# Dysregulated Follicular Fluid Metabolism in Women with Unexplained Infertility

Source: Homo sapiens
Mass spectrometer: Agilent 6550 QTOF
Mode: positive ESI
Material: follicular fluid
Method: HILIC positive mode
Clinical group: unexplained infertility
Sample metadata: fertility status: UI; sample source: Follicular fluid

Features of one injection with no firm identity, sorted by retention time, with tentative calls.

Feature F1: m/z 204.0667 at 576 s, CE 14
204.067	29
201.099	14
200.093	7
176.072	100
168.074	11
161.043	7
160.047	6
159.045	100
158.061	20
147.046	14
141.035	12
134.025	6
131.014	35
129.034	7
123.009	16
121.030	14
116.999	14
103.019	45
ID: Mass differences fit CO to 176.072, CH3NO to 159.045, CH2O2 to 158.061. Formula: undetermined. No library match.

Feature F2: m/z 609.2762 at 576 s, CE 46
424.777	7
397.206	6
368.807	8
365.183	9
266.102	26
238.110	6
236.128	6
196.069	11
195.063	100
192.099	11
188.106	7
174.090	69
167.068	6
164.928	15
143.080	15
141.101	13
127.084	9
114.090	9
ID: [M+H]+ of C33H40N2O9; best candidate, uncertain: Reserpine, COC(=O)C1C2CC3c4[nH]c5cc(OC)ccc5c4CCN3CC2CC(OC(=O)c2cc(OC)c(OC)c(OC)c2)C1OC.
Chance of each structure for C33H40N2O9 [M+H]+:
Reserpine, COC(=O)C1C2CC3c4[nH]c5cc(OC)ccc5c4CCN3CC2CC(OC(=O)c2cc(OC)c(OC)c(OC)c2)C1OC, p=0.62
Methoserpidine, COC(=O)C1C2CC3c4[nH]c5ccc(OC)cc5c4CCN3CC2CC(OC(=O)c2cc(OC)c(OC)c(OC)c2)C1OC, p=0.12
other, p=0.26
Peaks:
365.183: C22H25N2O3+
266.102: C16H14N2O2+•
195.063: C10H11O4+
188.106: C12H14NO+
174.090: C11H12NO+
143.080: C6H11N2O2+
141.101: C7H13N2O+
114.090: C6H12NO+

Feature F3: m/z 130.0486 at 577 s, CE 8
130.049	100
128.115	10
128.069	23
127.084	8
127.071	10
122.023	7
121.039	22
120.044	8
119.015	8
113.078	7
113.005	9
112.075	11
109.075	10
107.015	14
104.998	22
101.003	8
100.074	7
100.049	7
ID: Ion formula probably C5H8NO3+.

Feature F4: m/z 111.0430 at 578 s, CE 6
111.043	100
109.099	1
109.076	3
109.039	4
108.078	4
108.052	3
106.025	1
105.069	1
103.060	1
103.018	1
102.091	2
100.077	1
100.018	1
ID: Formula: undetermined. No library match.

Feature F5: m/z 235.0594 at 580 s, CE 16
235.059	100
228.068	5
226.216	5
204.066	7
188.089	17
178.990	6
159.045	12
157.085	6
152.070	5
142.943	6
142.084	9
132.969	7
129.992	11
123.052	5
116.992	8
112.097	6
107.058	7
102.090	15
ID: Fragments with one fitting formula: 157.085 C8H13O3+. Formula: undetermined. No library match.

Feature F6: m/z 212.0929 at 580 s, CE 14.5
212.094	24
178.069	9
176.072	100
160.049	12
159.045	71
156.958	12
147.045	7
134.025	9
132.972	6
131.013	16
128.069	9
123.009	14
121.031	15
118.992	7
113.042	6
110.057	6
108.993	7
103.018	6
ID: Mass differences fit 2 H2O to 176.072, C3H9NO2 to 121.031. Tentative formulas, best first: C7H18NO4S+ 0.56. If C7H18NO4S+: assigned ions: 176.072 C7H14NO2S+, 159.045 C7H11O2S+, 134.025 C4H8NO2S+, 128.069 C6H10NO2+, 123.009 C3H7O3S+, 121.031 C4H9O2S+. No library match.

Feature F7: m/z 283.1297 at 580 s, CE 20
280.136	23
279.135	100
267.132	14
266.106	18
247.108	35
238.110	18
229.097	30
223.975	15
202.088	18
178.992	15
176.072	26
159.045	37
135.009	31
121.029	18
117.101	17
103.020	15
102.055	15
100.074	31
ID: Reads as metal adduct ion.

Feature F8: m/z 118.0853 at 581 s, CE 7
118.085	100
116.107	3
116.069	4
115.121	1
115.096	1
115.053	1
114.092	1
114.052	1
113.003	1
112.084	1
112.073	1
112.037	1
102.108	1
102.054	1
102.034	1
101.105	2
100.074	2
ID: Ion formula C5H12NO2+; adduct and structure open.

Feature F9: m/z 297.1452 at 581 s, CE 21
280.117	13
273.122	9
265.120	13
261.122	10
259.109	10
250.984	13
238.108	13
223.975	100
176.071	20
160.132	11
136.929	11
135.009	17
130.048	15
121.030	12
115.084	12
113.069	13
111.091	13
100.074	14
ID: Mass differences fit CH4O to 265.120. Fragments with one fitting formula: 160.132 C8H18NO2+, 111.091 C6H11N2+. Formula: undetermined. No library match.

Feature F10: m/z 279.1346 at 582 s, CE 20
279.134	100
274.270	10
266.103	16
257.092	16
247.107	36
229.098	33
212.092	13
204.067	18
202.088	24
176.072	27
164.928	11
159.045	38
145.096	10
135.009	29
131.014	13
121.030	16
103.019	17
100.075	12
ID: Mass differences fit CH4O to 247.107. Fragments with one fitting formula: 145.096 C6H13N2O2+. Formula: undetermined. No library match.

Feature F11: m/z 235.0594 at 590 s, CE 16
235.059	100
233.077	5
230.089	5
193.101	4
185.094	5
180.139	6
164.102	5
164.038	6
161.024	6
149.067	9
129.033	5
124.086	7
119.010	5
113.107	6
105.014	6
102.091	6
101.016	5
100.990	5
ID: Fragments with one fitting formula: 124.086 C6H10N3+. Formula: undetermined. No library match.

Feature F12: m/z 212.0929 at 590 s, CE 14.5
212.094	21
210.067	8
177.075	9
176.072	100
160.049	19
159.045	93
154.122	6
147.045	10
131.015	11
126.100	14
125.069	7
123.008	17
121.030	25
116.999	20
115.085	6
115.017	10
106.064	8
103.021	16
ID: Mass differences fit 2 H2O to 176.072, C3H9NO2 to 121.030. Tentative formulas, best first: C7H18NO4S+ 0.55. Top candidate: [M+H]+ of C7H17NO4S. If C7H18NO4S+: main product ions: 176.072 C7H14NO2S+, 159.045 C7H11O2S+, 131.015 C5H7O2S+, 121.030 C4H9O2S+, 116.999 C4H5O2S+, 106.064 C7H8N+. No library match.

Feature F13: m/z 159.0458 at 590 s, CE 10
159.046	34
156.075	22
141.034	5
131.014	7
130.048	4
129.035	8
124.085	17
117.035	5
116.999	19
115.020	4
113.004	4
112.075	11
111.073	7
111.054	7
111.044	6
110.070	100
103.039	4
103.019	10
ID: Mass differences fit C3H6 to 116.999. Fragments with one fitting formula: 111.054 C5H7N2O+, 111.044 C6H7O2+, 110.070 C5H8N3+. Often a marker: 110.070 (histidine immonium); isomers are possible. Formula: undetermined. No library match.

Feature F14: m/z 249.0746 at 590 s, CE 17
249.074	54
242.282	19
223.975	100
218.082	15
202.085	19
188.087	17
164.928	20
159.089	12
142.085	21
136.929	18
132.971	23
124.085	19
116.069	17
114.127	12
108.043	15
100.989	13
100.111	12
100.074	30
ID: Fragments with one fitting formula: 142.085 C7H12NO2+, 124.085 C6H10N3+, 116.069 C5H10NO2+, 100.111 C6H14N+. Formula: undetermined. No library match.

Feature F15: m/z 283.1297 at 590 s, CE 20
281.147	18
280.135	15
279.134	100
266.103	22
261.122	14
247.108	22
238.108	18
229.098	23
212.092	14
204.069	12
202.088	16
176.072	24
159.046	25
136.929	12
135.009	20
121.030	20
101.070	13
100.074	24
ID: Reads as metal adduct ion.

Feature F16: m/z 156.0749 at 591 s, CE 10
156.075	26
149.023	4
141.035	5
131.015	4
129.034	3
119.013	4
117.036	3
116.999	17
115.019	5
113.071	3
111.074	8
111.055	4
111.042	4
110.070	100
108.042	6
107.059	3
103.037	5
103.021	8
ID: [M+H]+ of C6H9N3O2, probably histidine, NC(Cc1c[nH]cn1)C(=O)O. Class: Carboxylic acids and derivatives.
Chance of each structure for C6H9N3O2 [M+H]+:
histidine, NC(Cc1c[nH]cn1)C(=O)O, p=0.90
other, p=0.10
Peaks:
156.075: C6H10N3O2+ (precursor)
110.070: C5H8N3+ histidine immonium

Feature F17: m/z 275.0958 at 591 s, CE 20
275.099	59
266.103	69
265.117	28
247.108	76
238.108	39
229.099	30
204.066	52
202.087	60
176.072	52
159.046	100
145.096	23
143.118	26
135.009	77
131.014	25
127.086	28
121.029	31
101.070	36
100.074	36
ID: Fragments with one fitting formula: 145.096 C6H13N2O2+, 101.070 C4H9N2O+. Formula: undetermined. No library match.

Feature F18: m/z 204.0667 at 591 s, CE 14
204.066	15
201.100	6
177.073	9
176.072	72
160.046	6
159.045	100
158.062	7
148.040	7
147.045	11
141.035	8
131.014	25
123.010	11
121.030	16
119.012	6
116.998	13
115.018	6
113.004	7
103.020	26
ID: Mass differences fit CO to 176.072, CH3NO to 159.045. Tentative formulas, best first: C8H14NO3S+ 0.73. If C8H14NO3S+: main product ions: 176.072 C7H14NO2S+, 159.045 C7H11O2S+, 158.062 C7H12NOS+, 141.035 C7H9OS+, 123.010 C3H7O3S+, 121.030 C4H9O2S+, 103.020 C4H7OS+. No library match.

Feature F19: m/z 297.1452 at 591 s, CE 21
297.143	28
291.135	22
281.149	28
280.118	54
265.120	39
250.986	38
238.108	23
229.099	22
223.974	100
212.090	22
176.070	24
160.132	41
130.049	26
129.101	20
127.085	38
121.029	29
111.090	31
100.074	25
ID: Mass differences fit NH3 to 280.118, CH4O to 265.120. Fragments with one fitting formula: 130.049 C5H8NO3+, 111.090 C6H11N2+. Formula: undetermined. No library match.

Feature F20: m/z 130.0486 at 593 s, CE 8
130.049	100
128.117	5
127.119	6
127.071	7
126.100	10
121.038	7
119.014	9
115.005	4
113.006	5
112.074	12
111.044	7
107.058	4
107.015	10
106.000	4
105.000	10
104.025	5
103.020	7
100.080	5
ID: Ion formula probably C5H8NO3+.

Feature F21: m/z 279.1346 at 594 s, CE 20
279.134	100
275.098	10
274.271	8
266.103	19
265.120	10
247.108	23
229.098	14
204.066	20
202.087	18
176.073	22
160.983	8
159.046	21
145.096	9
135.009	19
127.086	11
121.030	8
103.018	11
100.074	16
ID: Mass differences fit CH4O to 247.108. Tentative formulas, best first: C11H23N2O4S+ 0.72. Top candidate: [M+H]+ of C11H22N2O4S. If C11H23N2O4S+: assigned ions: 265.120 C10H21N2O4S+, 247.108 C10H19N2O3S+, 229.098 C10H17N2O2S+, 204.066 C8H14NO3S+, 202.087 C9H16NO2S+, 176.073 C7H14NO2S+, 159.046 C7H11O2S+, 145.096 C6H13N2O2+, 127.086 C6H11N2O+, 121.030 C4H9O2S+, 100.074 C5H10NO+. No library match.

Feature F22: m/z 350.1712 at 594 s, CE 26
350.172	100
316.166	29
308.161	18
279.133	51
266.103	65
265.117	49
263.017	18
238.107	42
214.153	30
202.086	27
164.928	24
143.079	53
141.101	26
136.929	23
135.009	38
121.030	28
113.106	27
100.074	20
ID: Mass differences fit C2H2O to 308.161. Fragments with one fitting formula: 113.106 C6H13N2+. Formula: undetermined. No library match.

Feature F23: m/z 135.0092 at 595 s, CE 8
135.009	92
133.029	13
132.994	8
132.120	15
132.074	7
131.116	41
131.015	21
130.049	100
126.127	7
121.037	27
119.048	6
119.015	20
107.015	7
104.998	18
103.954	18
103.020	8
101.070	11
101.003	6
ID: Mass differences fit CH2O to 104.998. Formula: undetermined. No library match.

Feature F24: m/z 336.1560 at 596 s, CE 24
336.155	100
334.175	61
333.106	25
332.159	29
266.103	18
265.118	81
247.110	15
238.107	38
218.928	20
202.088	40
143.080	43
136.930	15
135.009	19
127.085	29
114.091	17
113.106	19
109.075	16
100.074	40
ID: Fragments with one fitting formula: 143.080 C6H11N2O2+, 114.091 C6H12NO+, 113.106 C6H13N2+, 109.075 C6H9N2+. Formula: undetermined. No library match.

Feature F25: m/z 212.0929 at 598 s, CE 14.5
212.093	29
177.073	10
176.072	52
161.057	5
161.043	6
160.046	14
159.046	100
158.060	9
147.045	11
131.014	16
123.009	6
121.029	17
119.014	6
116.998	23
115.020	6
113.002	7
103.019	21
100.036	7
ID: Mass differences fit 2 H2O to 176.072. Tentative formulas, best first: C7H18NO4S+ 0.09. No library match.
